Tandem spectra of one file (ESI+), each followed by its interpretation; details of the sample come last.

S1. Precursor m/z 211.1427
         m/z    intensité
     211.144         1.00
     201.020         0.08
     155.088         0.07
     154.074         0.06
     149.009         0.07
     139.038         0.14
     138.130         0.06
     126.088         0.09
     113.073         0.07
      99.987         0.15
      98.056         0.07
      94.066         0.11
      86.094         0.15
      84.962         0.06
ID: Composition C11H19N2O2+; not identified further. This scan alone may not settle the call. Retention 4.7 min.

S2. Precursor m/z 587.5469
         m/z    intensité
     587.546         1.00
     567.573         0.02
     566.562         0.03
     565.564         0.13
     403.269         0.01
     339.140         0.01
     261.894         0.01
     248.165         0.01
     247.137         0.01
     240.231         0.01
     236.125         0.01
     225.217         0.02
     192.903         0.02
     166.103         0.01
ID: Composition C36H72N2NaO2+; not identified further. Another ion of the same compound would help confirm this. Retention 9.6 min.

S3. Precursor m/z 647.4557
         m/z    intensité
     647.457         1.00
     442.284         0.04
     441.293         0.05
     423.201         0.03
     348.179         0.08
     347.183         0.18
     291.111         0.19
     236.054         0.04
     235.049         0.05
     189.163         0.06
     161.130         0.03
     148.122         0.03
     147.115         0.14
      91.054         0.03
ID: Ion formula probably C42H64O3P+. This scan alone may not settle the call. Retention 9.4 min.

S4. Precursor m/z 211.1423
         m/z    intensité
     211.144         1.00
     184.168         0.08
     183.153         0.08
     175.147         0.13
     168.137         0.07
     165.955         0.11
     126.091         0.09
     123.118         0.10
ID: Composition C11H19N2O2+; not identified further. This scan alone may not settle the call. Retention 6.8 min.

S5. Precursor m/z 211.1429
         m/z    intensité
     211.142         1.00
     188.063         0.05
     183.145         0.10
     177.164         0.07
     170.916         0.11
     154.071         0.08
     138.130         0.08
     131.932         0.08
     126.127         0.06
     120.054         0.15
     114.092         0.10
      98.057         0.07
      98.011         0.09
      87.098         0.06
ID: Ion formula probably C11H19N2O2+. Retention 4.4 min.

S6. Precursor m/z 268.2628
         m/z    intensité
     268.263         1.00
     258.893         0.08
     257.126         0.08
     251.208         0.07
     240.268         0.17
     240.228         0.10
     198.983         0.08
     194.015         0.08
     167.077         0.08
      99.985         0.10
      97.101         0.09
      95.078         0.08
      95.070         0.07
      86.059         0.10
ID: Composition C17H34NO+; not identified further. This scan alone may not settle the call. Retention 4.0 min.

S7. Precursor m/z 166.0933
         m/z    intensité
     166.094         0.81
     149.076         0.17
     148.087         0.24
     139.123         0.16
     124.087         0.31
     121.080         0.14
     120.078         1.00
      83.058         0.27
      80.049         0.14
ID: Formula: undetermined. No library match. Retention 9.8 min.

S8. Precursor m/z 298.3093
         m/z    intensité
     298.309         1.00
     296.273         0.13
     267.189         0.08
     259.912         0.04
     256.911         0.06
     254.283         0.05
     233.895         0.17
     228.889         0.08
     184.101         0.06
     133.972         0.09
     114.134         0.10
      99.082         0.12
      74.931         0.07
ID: Composition C19H40NO+; not identified further. This scan alone may not settle the call. Retention 7.6 min.

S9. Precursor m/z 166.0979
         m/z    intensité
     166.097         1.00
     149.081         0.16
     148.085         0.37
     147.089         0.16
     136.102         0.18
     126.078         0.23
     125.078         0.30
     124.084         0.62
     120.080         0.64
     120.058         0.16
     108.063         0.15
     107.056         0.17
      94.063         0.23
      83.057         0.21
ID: Ion formula probably C8H12N3O+. Retention 10.0 min.

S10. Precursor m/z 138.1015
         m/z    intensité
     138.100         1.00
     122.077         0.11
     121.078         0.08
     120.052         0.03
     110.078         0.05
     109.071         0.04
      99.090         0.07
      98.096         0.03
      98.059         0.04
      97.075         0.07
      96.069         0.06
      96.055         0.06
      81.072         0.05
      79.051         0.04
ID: Losses from the precursor: C3H6 to 96.055. Small ions: 97.075 C5H9N2+. Formula: undetermined. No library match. Retention 10.0 min.

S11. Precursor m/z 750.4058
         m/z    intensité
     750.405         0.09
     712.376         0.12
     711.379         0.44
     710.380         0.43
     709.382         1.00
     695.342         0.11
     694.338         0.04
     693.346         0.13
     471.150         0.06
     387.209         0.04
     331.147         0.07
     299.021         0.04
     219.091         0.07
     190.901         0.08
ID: Candidate ion formulas, none certain: C39H60NO13+ (78% of fragment height). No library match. Retention 9.4 min.

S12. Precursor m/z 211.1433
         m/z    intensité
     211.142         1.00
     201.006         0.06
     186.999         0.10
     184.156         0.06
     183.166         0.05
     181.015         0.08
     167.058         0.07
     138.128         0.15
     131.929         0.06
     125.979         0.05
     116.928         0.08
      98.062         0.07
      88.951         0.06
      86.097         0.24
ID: C11H19N2O2+; most likely C11H18N2O2 as [M+H]+. No structure assigned. Retention 5.1 min.

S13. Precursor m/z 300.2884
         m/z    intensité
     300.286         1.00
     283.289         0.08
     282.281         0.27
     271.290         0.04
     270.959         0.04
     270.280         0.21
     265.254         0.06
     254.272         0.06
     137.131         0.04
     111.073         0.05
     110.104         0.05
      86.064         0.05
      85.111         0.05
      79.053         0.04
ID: Composition C18H38NO2+; not identified further. This scan alone may not settle the call. Retention 4.5 min.

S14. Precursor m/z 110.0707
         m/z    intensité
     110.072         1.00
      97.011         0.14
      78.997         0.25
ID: Composition C5H8N3+; not identified further. This scan alone may not settle the call. Retention 9.9 min.

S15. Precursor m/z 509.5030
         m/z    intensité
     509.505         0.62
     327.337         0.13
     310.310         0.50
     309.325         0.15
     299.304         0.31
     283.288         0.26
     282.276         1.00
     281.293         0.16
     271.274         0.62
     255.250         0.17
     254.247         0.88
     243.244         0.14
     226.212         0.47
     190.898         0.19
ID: Ion formula probably C32H65N2O2+. This scan alone may not settle the call. (p = 0.79). Retention 9.3 min.
Peak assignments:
509.505 = C32H65N2O2+ precursor
327.337 = C20H43N2O+
310.310 = C20H40NO+
309.325 = C20H41N2+
299.304 = C18H39N2O+
281.293 = C18H37N2+
271.274 = C16H35N2O+
254.247 = C16H32NO+
243.244 = C14H31N2O+

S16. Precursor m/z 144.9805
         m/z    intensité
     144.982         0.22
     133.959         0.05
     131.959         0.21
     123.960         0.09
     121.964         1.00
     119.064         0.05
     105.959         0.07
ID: Ion formula probably C2H7ClO3P+. This scan alone may not settle the call. Some main peaks are unassigned, so the spectrum may be mixed. Retention 9.8 min.

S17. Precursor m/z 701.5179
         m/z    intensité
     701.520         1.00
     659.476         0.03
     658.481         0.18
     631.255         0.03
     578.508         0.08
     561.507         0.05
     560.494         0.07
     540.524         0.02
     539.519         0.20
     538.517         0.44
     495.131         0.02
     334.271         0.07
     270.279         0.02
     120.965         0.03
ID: A weak lead: PE-Cer 34:0;O3, C36H75N2O7P, [M+Na]+. Another ion of the same compound would help confirm this. (p = 0.55). Retention 8.3 min.
Peak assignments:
701.520 = C36H75N2NaO7P+ precursor
659.476 = C33H69N2NaO7P+ (loss of C3H6)
658.481 = C34H70NNaO7P+ (loss of C2H5N)
578.508 = C34H69NNaO4+
538.517 = C34H68NO3+
270.279 = C17H36NO+

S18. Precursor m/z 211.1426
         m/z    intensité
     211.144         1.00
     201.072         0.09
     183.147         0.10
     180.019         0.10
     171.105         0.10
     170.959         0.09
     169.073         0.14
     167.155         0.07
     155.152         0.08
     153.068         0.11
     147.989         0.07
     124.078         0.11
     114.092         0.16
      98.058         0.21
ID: Composition C11H19N2O2+; not identified further. This scan alone may not settle the call. Retention 5.6 min.

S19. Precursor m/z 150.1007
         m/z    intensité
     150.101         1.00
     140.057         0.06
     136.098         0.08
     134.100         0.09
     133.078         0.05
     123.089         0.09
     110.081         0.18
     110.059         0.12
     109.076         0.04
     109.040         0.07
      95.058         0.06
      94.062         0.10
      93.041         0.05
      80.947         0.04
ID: Losses from the precursor: HCN to 123.089. Small ions: 109.076 C6H9N2+. Formula: undetermined. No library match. Retention 10.0 min.

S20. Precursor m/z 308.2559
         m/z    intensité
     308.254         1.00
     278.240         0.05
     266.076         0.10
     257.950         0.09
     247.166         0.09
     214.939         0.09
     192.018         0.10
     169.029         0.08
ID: Composition C17H35NNaO2+; not identified further. Another ion of the same compound would help confirm this. Retention 4.1 min.

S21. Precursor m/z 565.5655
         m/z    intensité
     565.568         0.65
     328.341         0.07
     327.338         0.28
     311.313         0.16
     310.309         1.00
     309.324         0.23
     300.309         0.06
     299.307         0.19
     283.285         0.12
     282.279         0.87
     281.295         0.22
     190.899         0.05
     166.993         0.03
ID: [M+H]+ of C36H72N2O2; probably N-[2-(hexadecanoylamino)ethyl]octadecanamide, CCCCCCCCCCCCCCCCCC(=O)NCCNC(=O)CCCCCCCCCCCCCCC or a near isomer. (p = 0.72). Retention 9.5 min.
Ranked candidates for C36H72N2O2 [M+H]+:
N-[2-(hexadecanoylamino)ethyl]octadecanamide, CCCCCCCCCCCCCCCCCC(=O)NCCNC(=O)CCCCCCCCCCCCCCC: 0.72
other: 0.28
Peak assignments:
565.568 = C36H73N2O2+ precursor
327.338 = C20H43N2O+
310.309 = C20H40NO+
309.324 = C20H41N2+
299.307 = C18H39N2O+
282.279 = C18H36NO+
281.295 = C18H37N2+

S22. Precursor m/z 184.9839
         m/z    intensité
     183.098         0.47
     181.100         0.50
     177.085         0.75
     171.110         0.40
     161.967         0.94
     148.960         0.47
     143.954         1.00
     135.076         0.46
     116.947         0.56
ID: Reads as inorganic or metal-containing ion. This scan alone may not settle the call. (p = 0.68). Retention 9.6 min.

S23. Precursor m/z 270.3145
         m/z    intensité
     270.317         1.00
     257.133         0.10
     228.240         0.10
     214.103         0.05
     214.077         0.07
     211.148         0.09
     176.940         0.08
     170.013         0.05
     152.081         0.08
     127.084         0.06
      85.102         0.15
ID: Ion formula probably C18H40N+. Retention 5.3 min.

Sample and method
Organism listed for the study: Homo sapiens
Instrument: maXis
Study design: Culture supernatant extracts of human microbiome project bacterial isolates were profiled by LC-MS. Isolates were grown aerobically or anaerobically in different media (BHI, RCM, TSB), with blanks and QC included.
Material: culture supernatant
Extract: SPE, 100% methanol elution
Method: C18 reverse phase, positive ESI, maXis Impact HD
Medium: brain heart infusion broth
Strain: Bacteroides fragilis CL07T00C01
Setting: anaerobic
Project: HMP cultures full set
